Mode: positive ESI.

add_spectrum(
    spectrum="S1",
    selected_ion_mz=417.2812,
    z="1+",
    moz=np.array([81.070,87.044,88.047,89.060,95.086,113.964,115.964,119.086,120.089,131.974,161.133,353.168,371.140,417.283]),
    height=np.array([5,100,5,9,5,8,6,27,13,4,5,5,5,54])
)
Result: Ion C20H42NaO7+, likely [M+Na]+ of C20H42O7; structure open. Class: Organooxygen compounds. Another ion of the same compound would help confirm this. (p = 0.87). Retention time: 5.5 min.
Annotated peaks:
81.070 C6H9+
87.044 C4H7O2+
89.060 C4H9O2+
95.086 C7H11+
119.086 C9H11+
161.133 C12H17+
417.283 C20H42NaO7+ (precursor)

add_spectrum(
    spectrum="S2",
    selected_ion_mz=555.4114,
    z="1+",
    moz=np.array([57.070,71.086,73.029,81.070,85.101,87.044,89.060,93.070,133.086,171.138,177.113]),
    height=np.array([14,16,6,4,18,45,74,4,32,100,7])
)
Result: Best ion formula, uncertain: C28H59O10+. (p = 0.78). Retention time: 5.8 min.
Annotated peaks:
57.070 C4H9+
71.086 C5H11+
73.029 C3H5O2+
81.070 C6H9+
85.101 C6H13+
87.044 C4H7O2+
89.060 C4H9O2+
93.070 C7H9+
171.138 C10H19O2+

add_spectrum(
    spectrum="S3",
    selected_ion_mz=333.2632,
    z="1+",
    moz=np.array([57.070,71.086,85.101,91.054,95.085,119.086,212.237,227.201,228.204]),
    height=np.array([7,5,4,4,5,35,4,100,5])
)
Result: Tentatively 2-[2-(2-hydroxyethoxy)ethoxy]ethyl dodecanoate, CCCCCCCCCCCC(=O)OCCOCCOCCO or a related isomer (C18H36O5, [M+H]+). Class: Fatty Acyls. (p = 0.66). Retention time: 6.8 min.
Structure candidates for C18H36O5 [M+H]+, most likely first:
66% 2-[2-(2-hydroxyethoxy)ethoxy]ethyl dodecanoate, CCCCCCCCCCCC(=O)OCCOCCOCCO
34% none of these
Annotated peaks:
57.070 C4H9+
71.086 C5H11+
85.101 C6H13+
91.054 C7H7+
95.085 C7H11+
119.086 C9H11+
227.201 C14H27O2+

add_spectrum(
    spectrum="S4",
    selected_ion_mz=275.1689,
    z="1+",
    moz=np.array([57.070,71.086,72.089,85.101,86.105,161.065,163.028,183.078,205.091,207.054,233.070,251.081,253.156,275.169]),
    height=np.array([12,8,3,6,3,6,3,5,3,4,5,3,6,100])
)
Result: Fragments with one fitting formula: 85.101 C6H13+, 71.086 C5H11+, 57.070 C4H9+. No formula scored well. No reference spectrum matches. Retention time: 6.3 min.

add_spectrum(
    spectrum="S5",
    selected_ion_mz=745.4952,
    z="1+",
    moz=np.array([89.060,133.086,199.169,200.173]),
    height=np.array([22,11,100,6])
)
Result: [M+H]+ of C36H72O15; best candidate, uncertain: CCCCCCCCCC(=O)OCCOCCOCCOCCOCCOCCOCCOCCOCCOCCOCCOCCOCCO. Class: Fatty Acyls. (p = 0.67). Retention time: 6.0 min.
Structure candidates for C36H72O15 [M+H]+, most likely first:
67% CCCCCCCCCC(=O)OCCOCCOCCOCCOCCOCCOCCOCCOCCOCCOCCOCCOCCO
33% none of these
Annotated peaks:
89.060 C4H9O2+
199.169 C12H23O2+

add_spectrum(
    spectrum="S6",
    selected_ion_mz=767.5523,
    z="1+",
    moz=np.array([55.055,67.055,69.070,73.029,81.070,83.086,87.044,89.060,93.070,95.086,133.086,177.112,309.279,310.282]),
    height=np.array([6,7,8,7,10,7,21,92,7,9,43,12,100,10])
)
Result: Best ion formula, uncertain: C40H79O13+. (p = 0.57). Retention time: 6.9 min.
Structure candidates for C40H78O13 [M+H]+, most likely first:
14% CCCCCCCCC=CCCCCCCCC(=O)OCCOCCOCCOCCOCCOCCOCCOCCOCCOCCOCCO (in silico)
86% none of these
Annotated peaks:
55.055 C4H7+
67.055 C5H7+
69.070 C5H9+
73.029 C3H5O2+
81.070 C6H9+
83.086 C6H11+
87.044 C4H7O2+
89.060 C4H9O2+
93.070 C7H9+
95.086 C7H11+
309.279 C20H37O2+

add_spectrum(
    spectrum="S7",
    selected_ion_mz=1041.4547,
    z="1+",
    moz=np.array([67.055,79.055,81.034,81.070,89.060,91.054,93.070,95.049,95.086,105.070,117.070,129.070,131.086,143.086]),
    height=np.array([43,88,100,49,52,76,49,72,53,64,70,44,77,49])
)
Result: Fragments with one fitting formula: 143.086 C11H11+, 131.086 C10H11+, 129.070 C10H9+, 117.070 C9H9+, 105.070 C8H9+, 95.086 C7H11+, 95.049 C6H7O+, 93.070 C7H9+, 91.054 C7H7+, 89.060 C4H9O2+, 81.070 C6H9+, 81.034 C5H5O+, 79.055 C6H7+, 67.055 C5H7+. No formula scored well. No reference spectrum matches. Retention time: 6.2 min.

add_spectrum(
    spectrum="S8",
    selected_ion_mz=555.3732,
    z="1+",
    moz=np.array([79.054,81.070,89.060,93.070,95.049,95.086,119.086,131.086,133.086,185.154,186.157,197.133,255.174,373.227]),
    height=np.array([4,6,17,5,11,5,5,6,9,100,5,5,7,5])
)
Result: Best ion formula, uncertain: C27H55O11+. (p = 0.51). Retention time: 5.6 min.
Structure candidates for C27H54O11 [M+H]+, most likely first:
29% CCCCCCCCC(=O)OCCOCCOCCOCCOCCOCCOCCOCCOCCO
71% none of these
Annotated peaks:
79.054 C6H7+
81.070 C6H9+
89.060 C4H9O2+
93.070 C7H9+
95.049 C6H7O+
95.086 C7H11+
119.086 C9H11+
131.086 C10H11+
185.154 C11H21O2+
197.133 C15H17+
255.174 C18H23O+

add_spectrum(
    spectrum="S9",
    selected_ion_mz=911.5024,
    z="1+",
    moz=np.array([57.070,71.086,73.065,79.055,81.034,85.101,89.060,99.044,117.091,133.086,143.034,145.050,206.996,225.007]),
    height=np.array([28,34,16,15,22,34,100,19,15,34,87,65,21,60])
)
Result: Fragments with one fitting formula: 145.050 C6H9O4+, 143.034 C6H7O4+, 117.091 C6H13O2+, 99.044 C5H7O2+, 89.060 C4H9O2+, 85.101 C6H13+, 81.034 C5H5O+, 79.055 C6H7+, 73.065 C4H9O+, 71.086 C5H11+, 57.070 C4H9+. No formula scored well. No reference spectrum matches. Retention time: 5.9 min.

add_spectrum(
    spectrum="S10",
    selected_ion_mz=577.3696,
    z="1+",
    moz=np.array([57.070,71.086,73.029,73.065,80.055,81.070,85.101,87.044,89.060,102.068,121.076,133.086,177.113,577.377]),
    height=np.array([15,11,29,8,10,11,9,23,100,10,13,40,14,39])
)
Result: Tentatively Octaethylene glycol monododecyl ether, CCCCCCCCCCCCOCCOCCOCCOCCOCCOCCOCCOCCO or a related isomer (C28H58O9, [M+K]+). Class: Organooxygen compounds. Another ion of the same compound would help confirm this. (p = 0.61). Retention time: 7.1 min.
Annotated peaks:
57.070 C4H9+
71.086 C5H11+
73.029 C3H5O2+
73.065 C4H9O+
81.070 C6H9+
85.101 C6H13+
87.044 C4H7O2+
89.060 C4H9O2+
577.377 C28H58KO9+ (precursor)

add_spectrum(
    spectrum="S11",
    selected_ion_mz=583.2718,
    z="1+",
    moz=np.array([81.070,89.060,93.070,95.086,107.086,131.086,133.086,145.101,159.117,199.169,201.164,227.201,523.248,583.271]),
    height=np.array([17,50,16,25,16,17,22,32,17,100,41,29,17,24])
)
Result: Fragments with one fitting formula: 159.117 C12H15+, 145.101 C11H13+, 131.086 C10H11+, 107.086 C8H11+, 95.086 C7H11+, 93.070 C7H9+, 89.060 C4H9O2+, 81.070 C6H9+. Formula candidates: C27H44NaO12+ 0.13; C29H43O12+ 0.08. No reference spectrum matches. Retention time: 6.1 min.

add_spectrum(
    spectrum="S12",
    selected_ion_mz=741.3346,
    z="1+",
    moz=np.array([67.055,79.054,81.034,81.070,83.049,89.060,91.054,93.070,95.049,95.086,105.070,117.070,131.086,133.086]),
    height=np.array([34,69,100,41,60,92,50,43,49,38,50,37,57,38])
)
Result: Fragments with one fitting formula: 131.086 C10H11+, 117.070 C9H9+, 105.070 C8H9+, 95.086 C7H11+, 95.049 C6H7O+, 93.070 C7H9+, 91.054 C7H7+, 89.060 C4H9O2+, 83.049 C5H7O+, 81.070 C6H9+, 81.034 C5H5O+, 79.054 C6H7+, 67.055 C5H7+. Formula candidates: C36H53O16+ 0.24. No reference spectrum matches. Retention time: 5.6 min.

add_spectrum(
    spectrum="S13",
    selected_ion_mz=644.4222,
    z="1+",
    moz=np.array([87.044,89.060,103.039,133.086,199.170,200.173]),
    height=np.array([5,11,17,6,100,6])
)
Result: Likely CCCCCCCCCC(=O)OCCOCCOCCOCCOCCOCCOCCOCCOCCOCC(=O)O (C30H58O13, [M+NH4]+). Class: Carboxylic acids and derivatives. (p = 0.78). Retention time: 6.1 min.
Structure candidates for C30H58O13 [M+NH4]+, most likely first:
78% CCCCCCCCCC(=O)OCCOCCOCCOCCOCCOCCOCCOCCOCCOCC(=O)O
22% none of these
Annotated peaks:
87.044 C4H7O2+
89.060 C4H9O2+
103.039 C4H7O3+ (piece *CCOCC(=O)O)
199.170 C12H23O2+ (piece *CCOC(=O)CCCCCCCCC)

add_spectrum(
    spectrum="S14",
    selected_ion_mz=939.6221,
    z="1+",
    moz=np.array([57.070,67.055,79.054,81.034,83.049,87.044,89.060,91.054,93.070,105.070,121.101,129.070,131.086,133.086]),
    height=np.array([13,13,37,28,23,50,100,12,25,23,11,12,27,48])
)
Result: Fragments with one fitting formula: 131.086 C10H11+, 129.070 C10H9+, 121.101 C9H13+, 105.070 C8H9+, 93.070 C7H9+, 91.054 C7H7+, 89.060 C4H9O2+, 87.044 C4H7O2+, 83.049 C5H7O+, 81.034 C5H5O+, 79.054 C6H7+, 67.055 C5H7+, 57.070 C4H9+. No formula scored well. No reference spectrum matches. Retention time: 6.9 min.

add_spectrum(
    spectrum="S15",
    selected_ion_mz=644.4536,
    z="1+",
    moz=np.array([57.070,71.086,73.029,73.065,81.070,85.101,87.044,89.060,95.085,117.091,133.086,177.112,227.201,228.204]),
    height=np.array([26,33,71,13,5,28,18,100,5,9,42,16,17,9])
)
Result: Fragments with one fitting formula: 117.091 C6H13O2+, 89.060 C4H9O2+, 87.044 C4H7O2+, 85.101 C6H13+, 73.065 C4H9O+, 73.029 C3H5O2+, 71.086 C5H11+, 57.070 C4H9+. No formula scored well. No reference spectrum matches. Retention time: 6.8 min.

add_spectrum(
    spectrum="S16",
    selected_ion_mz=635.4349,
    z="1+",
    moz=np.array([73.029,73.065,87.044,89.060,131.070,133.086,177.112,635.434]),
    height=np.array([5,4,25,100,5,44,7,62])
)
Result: Ion C31H64NaO11+, likely [M+Na]+ of C31H64O11; structure open. Class: Organooxygen compounds. Another ion of the same compound would help confirm this. (p = 0.85). Retention time: 6.7 min.
Annotated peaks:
73.029 C3H5O2+
73.065 C4H9O+
87.044 C4H7O2+
89.060 C4H9O2+
131.070 C6H11O3+
635.434 C31H64NaO11+ (precursor)

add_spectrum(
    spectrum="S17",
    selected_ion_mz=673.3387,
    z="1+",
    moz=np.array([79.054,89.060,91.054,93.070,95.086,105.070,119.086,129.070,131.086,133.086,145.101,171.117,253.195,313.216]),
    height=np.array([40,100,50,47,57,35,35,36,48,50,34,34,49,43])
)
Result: Best ion formula, uncertain: C33H53O14+. A better scan would help confirm this. (p = 0.68). Retention time: 6.2 min.
Annotated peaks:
79.054 C6H7+
89.060 C4H9O2+
91.054 C7H7+
93.070 C7H9+
95.086 C7H11+
105.070 C8H9+
119.086 C9H11+
129.070 C10H9+
131.086 C10H11+
145.101 C11H13+
171.117 C13H15+
253.195 C19H25+
313.216 C21H29O2+

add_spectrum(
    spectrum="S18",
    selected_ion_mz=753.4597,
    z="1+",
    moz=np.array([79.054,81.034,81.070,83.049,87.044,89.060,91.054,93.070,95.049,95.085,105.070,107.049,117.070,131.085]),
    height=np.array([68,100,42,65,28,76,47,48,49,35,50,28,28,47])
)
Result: Fragments with one fitting formula: 131.085 C10H11+, 117.070 C9H9+, 107.049 C7H7O+, 105.070 C8H9+, 95.085 C7H11+, 95.049 C6H7O+, 93.070 C7H9+, 91.054 C7H7+, 89.060 C4H9O2+, 87.044 C4H7O2+, 83.049 C5H7O+, 81.070 C6H9+, 81.034 C5H5O+, 79.054 C6H7+. Formula candidates: C44H65O10+ 0.09. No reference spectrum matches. Retention time: 5.7 min.

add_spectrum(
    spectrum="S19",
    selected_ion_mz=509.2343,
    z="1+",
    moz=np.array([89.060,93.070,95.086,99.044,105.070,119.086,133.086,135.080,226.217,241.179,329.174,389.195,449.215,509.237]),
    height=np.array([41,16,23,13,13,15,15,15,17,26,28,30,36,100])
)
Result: Ion C24H38NaO10+, likely [M+Na]+ of C24H38O10; structure open. (p = 0.88). Retention time: 5.7 min.
Annotated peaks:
89.060 C4H9O2+
93.070 C7H9+
95.086 C7H11+
99.044 C5H7O2+
105.070 C8H9+
119.086 C9H11+
135.080 C9H11O+
241.179 C14H25O3+
329.174 C18H26NaO4+
449.215 C22H34NaO8+ (C2H4O2 lost)
509.237 C24H38NaO10+ (precursor)

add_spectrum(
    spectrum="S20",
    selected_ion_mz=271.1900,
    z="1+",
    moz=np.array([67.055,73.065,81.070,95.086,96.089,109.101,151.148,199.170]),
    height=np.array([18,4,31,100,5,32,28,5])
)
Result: Ion C15H27O4+, likely [M+H]+ of C15H26O4; structure open. (p = 0.89). Retention time: 6.2 min.
Annotated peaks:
67.055 C5H7+
73.065 C4H9O+
81.070 C6H9+
95.086 C7H11+
109.101 C8H13+
151.148 C11H19+
199.170 C12H23O2+ (C3H4O2 lost)

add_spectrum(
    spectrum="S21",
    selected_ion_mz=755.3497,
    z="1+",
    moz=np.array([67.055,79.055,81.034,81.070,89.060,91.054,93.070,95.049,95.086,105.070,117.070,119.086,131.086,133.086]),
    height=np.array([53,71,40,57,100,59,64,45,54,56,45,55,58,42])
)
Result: Fragments with one fitting formula: 131.086 C10H11+, 119.086 C9H11+, 117.070 C9H9+, 105.070 C8H9+, 95.086 C7H11+, 95.049 C6H7O+, 93.070 C7H9+, 91.054 C7H7+, 89.060 C4H9O2+, 81.070 C6H9+, 81.034 C5H5O+, 79.055 C6H7+, 67.055 C5H7+. Formula candidates: C37H55O16+ 0.36. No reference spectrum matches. Retention time: 6.2 min.

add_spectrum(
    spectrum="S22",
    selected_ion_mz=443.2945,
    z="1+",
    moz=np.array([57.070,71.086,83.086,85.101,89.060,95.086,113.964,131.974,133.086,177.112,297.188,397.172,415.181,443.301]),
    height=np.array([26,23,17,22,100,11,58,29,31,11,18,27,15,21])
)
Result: Fragments with one fitting formula: 95.086 C7H11+, 89.060 C4H9O2+, 85.101 C6H13+, 83.086 C6H11+, 71.086 C5H11+, 57.070 C4H9+. No formula scored well. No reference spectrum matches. Retention time: 6.2 min.

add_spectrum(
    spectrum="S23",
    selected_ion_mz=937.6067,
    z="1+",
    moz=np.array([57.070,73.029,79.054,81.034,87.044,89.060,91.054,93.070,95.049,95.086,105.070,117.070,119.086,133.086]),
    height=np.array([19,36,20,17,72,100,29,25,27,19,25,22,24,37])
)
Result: Fragments with one fitting formula: 119.086 C9H11+, 117.070 C9H9+, 105.070 C8H9+, 95.086 C7H11+, 95.049 C6H7O+, 93.070 C7H9+, 91.054 C7H7+, 89.060 C4H9O2+, 87.044 C4H7O2+, 81.034 C5H5O+, 79.054 C6H7+, 73.029 C3H5O2+, 57.070 C4H9+. No formula scored well. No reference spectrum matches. Retention time: 7.0 min.

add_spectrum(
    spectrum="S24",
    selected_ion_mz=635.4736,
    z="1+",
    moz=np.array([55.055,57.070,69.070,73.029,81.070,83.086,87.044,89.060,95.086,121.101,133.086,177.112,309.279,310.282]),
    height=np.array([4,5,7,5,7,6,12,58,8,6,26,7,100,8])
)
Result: Tentatively CCCCCCCCC=CCCCCCCCC(=O)OCCOCCOCCOCCOCCOCCOCCOCCO or a related isomer (C34H66O10, [M+H]+). Class: Fatty Acyls. (p = 0.52). Retention time: 7.0 min.
Structure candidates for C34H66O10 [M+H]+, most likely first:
37% CCCCCCCCC=CCCCCCCCC(=O)OCCOCCOCCOCCOCCOCCOCCOCCO
63% none of these
Annotated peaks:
55.055 C4H7+
57.070 C4H9+
69.070 C5H9+
73.029 C3H5O2+
81.070 C6H9+
83.086 C6H11+
87.044 C4H7O2+
95.086 C7H11+
121.101 C9H13+
309.279 C20H37O2+

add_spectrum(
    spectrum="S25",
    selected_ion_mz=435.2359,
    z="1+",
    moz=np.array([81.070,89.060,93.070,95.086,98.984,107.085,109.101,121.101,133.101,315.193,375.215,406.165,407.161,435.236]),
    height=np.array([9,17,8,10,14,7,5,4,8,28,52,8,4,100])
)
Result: Best ion formula, uncertain: C22H36NaO7+. (p = 0.58). Retention time: 5.9 min.
Annotated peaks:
81.070 C6H9+
89.060 C4H9O2+
93.070 C7H9+
95.086 C7H11+
107.085 C8H11+
109.101 C8H13+
121.101 C9H13+
315.193 C18H28NaO3+
375.215 C20H32NaO5+ (C2H4O2 lost)
435.236 C22H36NaO7+ (precursor)

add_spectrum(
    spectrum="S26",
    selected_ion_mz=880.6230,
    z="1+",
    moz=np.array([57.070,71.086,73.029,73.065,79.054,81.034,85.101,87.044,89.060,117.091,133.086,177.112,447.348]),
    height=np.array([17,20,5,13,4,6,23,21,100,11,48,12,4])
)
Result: Ion C42H90NO17+, likely [M+NH4]+ of C42H86O17; structure open. (p = 0.71). Retention time: 6.2 min.
Structure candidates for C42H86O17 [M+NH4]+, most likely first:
28% CCCCCCCCCCOCCOCCOCCOCCOCCOCCOCCOCCOCCOCCOCCOCCOCCOCCOCCOCCO
72% none of these
Annotated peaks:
57.070 C4H9+
71.086 C5H11+
73.029 C3H5O2+
73.065 C4H9O+
79.054 C6H7+
81.034 C5H5O+
85.101 C6H13+
87.044 C4H7O2+
89.060 C4H9O2+
117.091 C6H13O2+
447.348 C28H47O4+

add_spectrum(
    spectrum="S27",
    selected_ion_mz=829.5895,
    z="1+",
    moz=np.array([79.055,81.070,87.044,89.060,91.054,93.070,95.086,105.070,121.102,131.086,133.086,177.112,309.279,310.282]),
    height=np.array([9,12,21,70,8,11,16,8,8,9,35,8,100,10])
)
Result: Fragments with one fitting formula: 131.086 C10H11+, 121.102 C9H13+, 105.070 C8H9+, 95.086 C7H11+, 93.070 C7H9+, 91.054 C7H7+, 89.060 C4H9O2+, 87.044 C4H7O2+, 81.070 C6H9+, 79.055 C6H7+. No formula scored well. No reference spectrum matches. Retention time: 6.9 min.

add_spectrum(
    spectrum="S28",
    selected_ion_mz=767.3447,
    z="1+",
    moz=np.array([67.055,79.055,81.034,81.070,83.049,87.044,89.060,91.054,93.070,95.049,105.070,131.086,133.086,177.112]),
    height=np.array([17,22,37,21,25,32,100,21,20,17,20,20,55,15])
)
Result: Fragments with one fitting formula: 131.086 C10H11+, 105.070 C8H9+, 95.049 C6H7O+, 93.070 C7H9+, 91.054 C7H7+, 89.060 C4H9O2+, 87.044 C4H7O2+, 83.049 C5H7O+, 81.070 C6H9+, 81.034 C5H5O+, 79.055 C6H7+, 67.055 C5H7+. No formula scored well. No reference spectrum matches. Retention time: 6.2 min.

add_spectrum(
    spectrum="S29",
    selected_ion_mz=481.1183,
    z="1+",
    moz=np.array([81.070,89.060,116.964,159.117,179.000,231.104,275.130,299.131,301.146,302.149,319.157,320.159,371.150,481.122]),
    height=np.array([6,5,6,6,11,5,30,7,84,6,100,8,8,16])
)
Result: Fragments with one fitting formula: 159.117 C12H15+, 89.060 C4H9O2+, 81.070 C6H9+. No formula scored well. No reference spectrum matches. Retention time: 5.5 min.

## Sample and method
Species: Homo sapiens
Instrument: Q Exactive
Method: C18 RP-UHPLC Q Exactive positive
Swab type: S1
Extract: 50% ethanol
Material: feces
Data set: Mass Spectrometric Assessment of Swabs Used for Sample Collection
